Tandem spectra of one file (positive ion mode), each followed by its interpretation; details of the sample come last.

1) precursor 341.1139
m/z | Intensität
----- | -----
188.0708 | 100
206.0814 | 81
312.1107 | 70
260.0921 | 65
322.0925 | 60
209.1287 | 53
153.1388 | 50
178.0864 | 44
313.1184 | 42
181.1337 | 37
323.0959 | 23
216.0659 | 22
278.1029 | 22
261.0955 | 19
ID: Precursor loses CO to 313.1184. Formula candidates: C18H17N2O5+ (73% of fragment height). It comes off at 2.5 min.

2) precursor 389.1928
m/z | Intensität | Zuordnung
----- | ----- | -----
230.1027 | 100 | C10H16NO5+
389.1927 | 54 | C17H29N2O8+ precursor
309.1812 | 43 | C16H25N2O4+ (loss of CH4O4)
353.1711 | 29 | C17H25N2O6+ (loss of 2 H2O)
229.1550 | 27 | C11H21N2O3+
194.0814 | 14 | C10H12NO3+
142.0865 | 10 | C7H12NO2+
150.0915 | 9 | C9H12NO+
371.1813 | 8 | C17H27N2O7+ (loss of H2O)
222.0764 | 8 | 
324.1921 | 8 | 
271.1655 | 7 | C13H23N2O4+
231.1062 | 5 | 
112.0758 | 5 | C6H10NO+
ID: Tentative composition C17H29N2O8+. Confidence 0.75. It comes off at 2.1 min.

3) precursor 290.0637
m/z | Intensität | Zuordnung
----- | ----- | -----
290.0638 | 100 | C12H13NNaO6+ precursor
246.0740 | 94 | C11H13NNaO4+ (loss of CO2)
247.0775 | 7 | 
272.0920 | 4 | 
126.0915 | 4 | 
160.0371 | 3 | 
174.0528 | 3 | 
202.0476 | 2 | 
203.0557 | 2 | 
ID: Tentative composition C12H13NNaO6+. This ion alone may not settle the call. Confidence 0.79. It comes off at 2.1 min.

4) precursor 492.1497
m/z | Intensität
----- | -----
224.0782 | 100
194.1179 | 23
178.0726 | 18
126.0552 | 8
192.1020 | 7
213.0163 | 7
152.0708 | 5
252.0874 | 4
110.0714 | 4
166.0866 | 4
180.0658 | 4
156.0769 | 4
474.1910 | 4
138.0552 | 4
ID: Low-mass fragments fit 152.0708 C8H10NO2+. It comes off at 2.6 min.

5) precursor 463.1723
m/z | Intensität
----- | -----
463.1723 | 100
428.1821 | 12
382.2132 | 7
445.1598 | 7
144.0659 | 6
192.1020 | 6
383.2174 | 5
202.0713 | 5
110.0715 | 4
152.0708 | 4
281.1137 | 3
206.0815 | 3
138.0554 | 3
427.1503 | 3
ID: Precursor loses 2 H2O to 427.1503. Low-mass fragments fit 152.0708 C8H10NO2+, 144.0659 C6H10NO3+, 138.0554 C7H8NO2+, 110.0715 C5H8N3+. Often a marker: 110.0715 (histidine immonium); isomers are possible. It comes off at 2.3 min.

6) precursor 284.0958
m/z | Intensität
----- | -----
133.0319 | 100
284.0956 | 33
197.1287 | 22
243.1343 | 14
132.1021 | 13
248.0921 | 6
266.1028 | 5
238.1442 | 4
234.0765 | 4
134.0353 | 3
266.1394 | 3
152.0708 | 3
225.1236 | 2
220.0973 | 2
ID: Low-mass fragments fit 132.1021 C6H14NO2+. Formula candidates: C13H18NO4S+ (55% of fragment height). It comes off at 2.3 min.

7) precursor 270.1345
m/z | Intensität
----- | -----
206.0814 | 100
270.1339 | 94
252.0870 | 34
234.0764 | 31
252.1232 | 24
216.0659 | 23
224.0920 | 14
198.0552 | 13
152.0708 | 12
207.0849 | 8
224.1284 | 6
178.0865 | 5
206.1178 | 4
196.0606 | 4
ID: Precursor loses H2O to 252.1232, C2H6O to 224.0920. Low-mass fragments fit 152.0708 C8H10NO2+. It comes off at 2.4 min.

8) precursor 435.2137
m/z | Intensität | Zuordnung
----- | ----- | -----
138.0915 | 100 | C8H12NO+
435.2134 | 57 | C23H27N6O3+ precursor
417.2031 | 33 | C23H25N6O2+ (loss of H2O)
399.1941 | 20 | C23H23N6O+ (loss of 2 H2O)
347.1359 | 11 | 
262.1077 | 8 | 
225.1237 | 7 | C11H17N2O3+
192.1022 | 6 | C11H14NO2+
223.1444 | 6 | C12H19N2O2+
418.2057 | 5 | 
268.1422 | 5 | 
334.1295 | 5 | C18H16N5O2+
139.0947 | 4 | 
167.1546 | 4 | 
ID: Tentative composition C23H27N6O3+. Confidence 0.61. It comes off at 2.6 min.

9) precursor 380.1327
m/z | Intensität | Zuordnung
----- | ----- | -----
362.1239 | 100 | C18H20NO7+ (loss of H2O)
380.1341 | 53 | C18H22NO8+ precursor
198.0763 | 43 | C9H12NO4+
152.0709 | 43 | C8H10NO2+
184.0607 | 41 | C8H10NO4+
192.1022 | 30 | C11H14NO2+
316.1182 | 27 | C17H18NO5+ (loss of CH2O2 + H2O)
172.0759 | 20 | C11H10NO+
334.1292 | 20 | C17H20NO6+ (loss of CH2O2)
344.1140 | 19 | C18H18NO6+ (loss of 2 H2O)
190.0865 | 19 | C11H12NO2+
138.0552 | 18 | C7H8NO2+
120.0810 | 15 | C8H10N+
350.1240 | 14 | C17H20NO7+ (loss of CH2O)
ID: Likely formula C18H21NO8 ([M+H]+, ion C18H22NO8+). A better scan would help confirm this. Confidence 0.77. It comes off at 2.3 min.

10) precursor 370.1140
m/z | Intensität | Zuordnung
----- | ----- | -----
370.1134 | 100 | C16H20NO9+ precursor
172.0970 | 78 | C8H14NO3+
280.0820 | 59 | C13H14NO6+ (loss of C3H6O3)
298.0926 | 58 | C13H16NO7+ (loss of C3H4O2)
252.0870 | 38 | C12H14NO5+
244.1183 | 30 | 
324.1082 | 19 | C15H18NO7+ (loss of CH2O2)
326.0876 | 16 | C14H16NO8+ (loss of C2H4O)
308.0769 | 16 | C14H14NO7+ (loss of C2H6O2)
236.1285 | 16 | C13H18NO3+
352.1399 | 14 | 
280.1180 | 13 | C14H18NO5+ (loss of C2H2O4)
126.0915 | 13 | C7H12NO+
198.1125 | 13 | C10H16NO3+
ID: Tentative composition C16H20NO9+. Confidence 0.81. It comes off at 2.4 min.

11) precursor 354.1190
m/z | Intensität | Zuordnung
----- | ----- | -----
192.1021 | 100 | C11H14NO2+
144.0657 | 94 | C6H10NO3+
354.1186 | 71 | C16H20NO8+ precursor
336.1446 | 57 | 
186.0763 | 45 | C8H12NO4+
238.1078 | 41 | C12H16NO4+
237.1237 | 41 | 
264.0870 | 40 | C13H14NO5+ (loss of C3H6O3)
318.1342 | 37 | 
184.0971 | 37 | C9H14NO3+
221.0687 | 34 | C11H11NO4+•
336.1087 | 27 | C16H18NO7+ (loss of H2O)
308.1493 | 24 | 
255.1344 | 24 | 
ID: Tentative composition C16H20NO8+. Confidence 0.78. It comes off at 2.6 min.

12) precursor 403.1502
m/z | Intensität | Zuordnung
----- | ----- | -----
359.1607 | 100 | C19H23N2O5+ (loss of CO2)
403.1506 | 21 | C20H23N2O7+ precursor
360.1642 | 14 | 
172.0970 | 4 | 
357.1664 | 4 | 
385.1378 | 3 | 
158.0815 | 3 | 
341.1503 | 3 | 
290.1024 | 3 | 
330.1423 | 2 | 
314.1029 | 2 | 
112.0758 | 2 | 
ID: Tentative composition C20H23N2O7+. Confidence 0.82. It comes off at 2.4 min.

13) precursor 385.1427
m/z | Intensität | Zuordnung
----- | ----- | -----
262.0748 | 100 | C10H16NO5S+
104.0530 | 46 | C4H10NS+
124.0759 | 39 | C7H10NO+
385.1418 | 27 | C17H25N2O6S+ precursor
238.1077 | 25 | C12H16NO4+
130.0500 | 15 | C5H8NO3+
216.0693 | 14 | C9H14NO3S+
236.0921 | 13 | C12H14NO4+
133.0319 | 8 | C5H9O2S+
234.0786 | 8 | 
263.0783 | 7 | 
182.0450 | 6 | C8H8NO4+
367.1514 | 6 | 
254.1030 | 5 | C12H16NO5+
ID: Tentative composition C17H25N2O6S+. Confidence 0.81. It comes off at 2.4 min.

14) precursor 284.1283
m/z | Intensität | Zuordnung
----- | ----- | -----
284.1285 | 100 | C17H18NO3+ precursor
112.0758 | 40 | C6H10NO+
126.0551 | 17 | 
197.1286 | 7 | 
113.0791 | 4 | 
266.1026 | 3 | 
266.1390 | 3 | 
194.1179 | 2 | 
243.1343 | 2 | 
127.0584 | 2 | 
248.0921 | 2 | 
223.1079 | 2 | 
132.1021 | 2 | 
238.1077 | 1 | 
ID: Likely formula C17H17NO3 ([M+H]+, ion C17H18NO3+). Confidence 0.81. It comes off at 2.1 min.

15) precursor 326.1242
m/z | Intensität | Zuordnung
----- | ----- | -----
162.0764 | 100 | C6H12NO4+
126.0551 | 99 | 
144.0658 | 75 | C6H10NO3+
326.1238 | 63 | C15H20NO7+ precursor
130.0501 | 48 | C5H8NO3+
191.0818 | 44 | 
218.0816 | 35 | C12H12NO3+
164.0708 | 31 | C9H10NO2+
307.1292 | 29 | 
280.1186 | 25 | C14H18NO5+ (loss of CH2O2)
308.1133 | 23 | C15H18NO6+ (loss of H2O)
242.0816 | 22 | C14H12NO3+ (loss of CH8O4)
192.1021 | 21 | C11H14NO2+
290.1026 | 17 | C15H16NO5+ (loss of 2 H2O)
ID: Likely formula C15H19NO7 ([M+H]+, ion C15H20NO7+). Confidence 0.71. It comes off at 2.3 min.
Candidates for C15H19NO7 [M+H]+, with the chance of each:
  O=C(O)CCCC(NC(Cc1ccc(O)cc1)C(=O)O)C(=O)O (27%)
  something else (73%)

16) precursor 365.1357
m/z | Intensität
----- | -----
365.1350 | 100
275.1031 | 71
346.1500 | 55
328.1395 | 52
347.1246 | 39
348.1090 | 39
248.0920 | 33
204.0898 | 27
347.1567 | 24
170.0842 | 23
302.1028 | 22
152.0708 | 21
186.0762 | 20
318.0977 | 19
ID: Precursor loses NH3 to 348.1090, H2O to 347.1246. Low-mass fragments fit 152.0708 C8H10NO2+. It comes off at 2.1 min.

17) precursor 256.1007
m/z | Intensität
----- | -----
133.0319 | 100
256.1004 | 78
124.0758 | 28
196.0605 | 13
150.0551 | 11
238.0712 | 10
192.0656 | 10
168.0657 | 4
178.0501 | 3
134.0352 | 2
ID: Low-mass fragments fit 124.0758 C7H10NO+. Formula candidates: C12H18NO3S+ (69% of fragment height). It comes off at 2.4 min.

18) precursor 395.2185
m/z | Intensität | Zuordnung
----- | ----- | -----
214.1441 | 100 | C11H20NO3+
168.1385 | 69 | C10H18NO+
349.2127 | 35 | C19H29N2O4+ (loss of CH2O2)
186.1491 | 26 | C10H20NO2+
182.0815 | 25 | C9H12NO3+
395.2181 | 20 | C20H31N2O6+ precursor
113.0836 | 8 | 
235.1557 | 7 | 
215.1477 | 6 | 
118.0864 | 5 | C5H12NO2+
350.2159 | 4 | 
378.1190 | 4 | 
281.1613 | 4 | 
192.1022 | 4 | 
ID: Tentative composition C20H31N2O6+. Confidence 0.57. It comes off at 2.4 min.

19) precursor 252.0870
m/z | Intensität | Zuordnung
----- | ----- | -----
211.1439 | 100 | 
204.0655 | 95 | C11H10NO3+ (loss of CH4O2)
252.0865 | 25 | C12H14NO5+ precursor
234.0760 | 15 | C12H12NO4+ (loss of H2O)
216.0654 | 8 | C12H10NO3+ (loss of 2 H2O)
205.0689 | 6 | 
212.1474 | 4 | 
188.0705 | 3 | 
176.0705 | 2 | 
206.0811 | 2 | 
ID: Likely formula C12H13NO5 ([M+H]+, ion C12H14NO5+). Confidence 0.86. It comes off at 2.5 min.

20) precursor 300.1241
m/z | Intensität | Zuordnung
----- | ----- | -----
300.1235 | 100 | C17H18NO4+ precursor
264.0870 | 11 | 
254.1028 | 10 | 
198.0552 | 7 | C12H8NO2+
208.0971 | 5 | C11H14NO3+ (loss of C6H4O)
164.0708 | 4 | C9H10NO2+
210.0764 | 3 | C10H12NO4+ (loss of C7H6)
138.0552 | 3 | C7H8NO2+
282.0994 | 3 | 
216.0659 | 3 | C12H10NO3+ (loss of C5H8O)
282.1352 | 2 | 
180.0658 | 2 | C9H10NO3+
152.0709 | 2 | C8H10NO2+
168.0657 | 2 | C8H10NO3+
ID: Likely formula C17H17NO4 ([M+H]+, ion C17H18NO4+). A better scan would help confirm this. Confidence 0.73. It comes off at 2.4 min.

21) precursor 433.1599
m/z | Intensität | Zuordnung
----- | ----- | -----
416.1343 | 100 | C21H22NO8+ (loss of NH3)
433.1612 | 36 | C21H25N2O8+ precursor
398.1240 | 36 | C21H20NO7+ (loss of H2O + NH3)
188.0556 | 23 | C7H10NO5+
130.0501 | 23 | C5H8NO3+
270.0975 | 18 | C12H16NO6+
308.1135 | 12 | C15H18NO6+
208.1336 | 9 | C12H18NO2+
192.1021 | 8 | C11H14NO2+
389.1709 | 8 | C20H25N2O6+ (loss of CO2)
144.0656 | 6 | C6H10NO3+
126.0551 | 6 | 
370.1293 | 5 | C20H20NO6+ (loss of CH5NO2)
304.1181 | 5 | C16H18NO5+
ID: Tentative composition C21H25N2O8+. Confidence 0.62. It comes off at 2.2 min.

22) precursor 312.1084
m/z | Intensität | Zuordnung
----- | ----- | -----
294.0977 | 100 | C14H16NO6+ (loss of H2O)
116.0708 | 97 | C5H10NO2+
312.1083 | 86 | C14H18NO7+ precursor
294.1336 | 46 | 
266.1028 | 42 | C13H16NO5+ (loss of CH2O2)
276.0872 | 32 | C14H14NO5+ (loss of 2 H2O)
182.0815 | 30 | C9H12NO3+
222.0766 | 27 | C11H12NO4+ (loss of C3H6O3)
264.0872 | 23 | C13H14NO5+ (loss of CH4O2)
248.0921 | 22 | C13H14NO4+ (loss of CH2O2 + H2O)
158.1179 | 22 | 
194.0815 | 21 | C10H12NO3+
169.0974 | 20 | 
250.1077 | 20 | C13H16NO4+ (loss of CH2O3)
ID: Likely formula C14H17NO7 ([M+H]+, ion C14H18NO7+). Confidence 0.83. It comes off at 2.4 min.
Candidates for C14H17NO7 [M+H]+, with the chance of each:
  O=C(O)CCC(NC(Cc1ccc(O)cc1)C(=O)O)C(=O)O (15%)
  something else (85%)

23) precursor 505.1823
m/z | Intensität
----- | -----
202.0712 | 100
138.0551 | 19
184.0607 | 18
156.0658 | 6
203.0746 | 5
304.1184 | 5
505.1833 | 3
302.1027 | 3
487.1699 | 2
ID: Formula candidates: C24H29N2O10+ (88% of fragment height); C25H33N2O5S2+ (90% of fragment height). Assuming C24H29N2O10+: peaks explained: 304.1184 C16H18NO5+, 202.0712 C8H12NO5+, 184.0607 C8H10NO4+, 156.0658 C7H10NO3+, 138.0551 C7H8NO2+. It comes off at 2.5 min.

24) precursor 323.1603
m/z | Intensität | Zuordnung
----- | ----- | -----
323.1607 | 100 | C16H23N2O5+ precursor
194.1179 | 55 | C11H16NO2+
278.1028 | 23 | C14H16NO5+ (loss of C2H7N)
306.0981 | 8 | 
305.1498 | 8 | C16H21N2O4+ (loss of H2O)
305.1135 | 7 | 
206.0815 | 7 | C11H12NO3+
256.1184 | 7 | C12H18NO5+ (loss of C4H5N)
288.1129 | 7 | 
234.1128 | 6 | C13H16NO3+ (loss of C3H7NO2)
252.1235 | 6 | C13H18NO4+ (loss of C3H5NO)
260.0920 | 6 | C14H14NO4+ (loss of C2H9NO)
210.1128 | 5 | C11H16NO3+
126.0551 | 5 | 
ID: Likely formula C16H22N2O5 ([M+H]+, ion C16H23N2O5+). Confidence 0.79. It comes off at 2.1 min.

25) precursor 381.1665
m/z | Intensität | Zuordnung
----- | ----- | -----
192.1021 | 100 | C11H14NO2+
198.1127 | 53 | C10H16NO3+
138.0915 | 35 | C8H12NO+
184.0607 | 32 | C8H10NO4+
364.1395 | 21 | C18H22NO7+ (loss of NH3)
381.1660 | 18 | C18H25N2O7+ precursor
236.0921 | 15 | C12H14NO4+
164.1073 | 12 | C10H14NO+
138.0551 | 12 | C7H8NO2+
363.1555 | 12 | C18H23N2O6+ (loss of H2O)
238.1077 | 11 | C12H16NO4+
126.0551 | 11 | 
299.1393 | 10 | C17H19N2O3+ (loss of CH6O4)
190.0864 | 9 | C11H12NO2+
ID: Tentative composition C18H25N2O7+. Confidence 0.81. It comes off at 2.5 min.

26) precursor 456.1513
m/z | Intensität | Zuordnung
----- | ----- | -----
420.1295 | 100 | C20H22NO9+ (loss of 2 H2O)
402.1189 | 37 | C20H20NO8+ (loss of 3 H2O)
374.1239 | 27 | C19H20NO7+ (loss of CH6O4)
392.1345 | 18 | C19H22NO8+ (loss of CH2O2 + H2O)
421.1331 | 13 | 
260.0771 | 13 | C10H14NO7+
244.0971 | 10 | C14H14NO3+
372.1084 | 9 | C19H18NO7+ (loss of CH8O4)
376.1399 | 8 | C19H22NO7+ (loss of CH4O4)
226.0715 | 8 | C10H12NO5+
438.1400 | 8 | C20H24NO10+ (loss of H2O)
184.0607 | 8 | C8H10NO4+
198.0764 | 7 | C9H12NO4+
290.1027 | 7 | C15H16NO5+
ID: Tentative composition C20H26NO11+. This ion alone may not settle the call. Confidence 0.55. It comes off at 2.3 min.

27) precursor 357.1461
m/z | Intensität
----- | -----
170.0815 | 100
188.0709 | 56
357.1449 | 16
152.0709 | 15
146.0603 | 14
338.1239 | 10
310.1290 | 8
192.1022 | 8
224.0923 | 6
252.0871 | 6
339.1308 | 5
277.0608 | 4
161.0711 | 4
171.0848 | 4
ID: Low-mass fragments fit 170.0815 C8H12NO3+, 152.0709 C8H10NO2+. It comes off at 2.4 min.

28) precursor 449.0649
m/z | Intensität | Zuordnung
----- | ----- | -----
224.0008 | 100 | C9H9Cl2NNa+
270.0063 | 44 | C10H11Cl2NNaO2+
331.0379 | 38 | 
359.0691 | 38 | 
403.0592 | 34 | C18H18Cl2N2NaO3+ (loss of CH2O2)
333.0536 | 29 | 
197.9850 | 26 | C7H7Cl2NNa+
152.0708 | 20 | C8H10NO2+
226.0163 | 17 | C9H11Cl2NNa+
332.0434 | 15 | 
357.0538 | 14 | C17H16Cl2N2NaO+ (loss of C2H4O4)
377.0435 | 12 | C16H16Cl2N2NaO3+ (loss of C3H4O2)
252.0871 | 11 | C12H14NO5+
360.0761 | 9 | 
ID: Tentative composition C19H20Cl2N2NaO5+. Confidence 0.54. It comes off at 2.2 min.

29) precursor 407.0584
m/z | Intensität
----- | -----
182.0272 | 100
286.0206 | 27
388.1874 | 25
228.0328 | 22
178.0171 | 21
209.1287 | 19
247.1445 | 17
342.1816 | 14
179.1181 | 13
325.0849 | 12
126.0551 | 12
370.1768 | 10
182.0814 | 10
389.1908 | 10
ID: Formula candidates: C14H19N2O8S2+ (65% of fragment height). It comes off at 2.5 min.

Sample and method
Source: Herbiconiux sp. YR403
Acquired on: Q Exactive
Material: culture supernatant
Strain: Herbiconiux sp. YR403
Extract: methanol-water (1:1)
Method: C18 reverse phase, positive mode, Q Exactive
Medium: R2A
Title: Populus trees 153 microbial isolates
